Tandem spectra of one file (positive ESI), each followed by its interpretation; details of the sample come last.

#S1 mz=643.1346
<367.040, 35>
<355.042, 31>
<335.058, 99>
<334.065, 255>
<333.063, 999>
Best ion formula, uncertain: C24H28N8NaO8S2+. Elutes at 260 s.

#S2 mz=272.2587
<272.258, 146> (C16H34NO2+ precursor)
<256.263, 86>
<255.248, 109>
<254.248, 999> (C16H32NO+)
<230.252, 33>
<106.084, 31>
<102.093, 43>
<101.081, 33>
<100.077, 148> (C5H10NO+)
<88.075, 46> (C4H10NO+)
<86.061, 69>
Ion C16H34NO2+, likely [M+H]+ of C16H33NO2; structure open. Elutes at 354 s.
Chance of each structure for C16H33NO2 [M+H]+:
- CCCCCCCCCCCCN1CCOC(O)C1 (in silico): 11%
- none of these: 89%

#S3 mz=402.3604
<312.298, 52>
<311.292, 118> (C20H39O2+)
<284.267, 248>
<283.264, 999> (C18H35O2+)
<128.954, 57>
[M]+ of C23H48NO4; a weak lead is 2-hexadecanoyloxyethyl-bis(2-hydroxyethyl)-methylazanium, CCCCCCCCCCCCCCCC(=O)OCC[N+](C)(CCO)CCO or something close to it. This scan alone may not settle the call. Elutes at 447 s.
Chance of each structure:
- 2-hexadecanoyloxyethyl-bis(2-hydroxyethyl)-methylazanium, CCCCCCCCCCCCCCCC(=O)OCC[N+](C)(CCO)CCO as [M]+: 61%
- 2-[2-[2-(methylamino)ethoxy]ethoxy]ethyl hexadecanoate, CCCCCCCCCCCCCCCC(=O)OCCOCCOCCNC as [M+H]+: 3%
- none of these: 36%

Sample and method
MS platform: maXis
Sample: method: C18 RP-UHPLC maXis positive; run type: blank
Dataset: Peanut powders and RUSF
Accession: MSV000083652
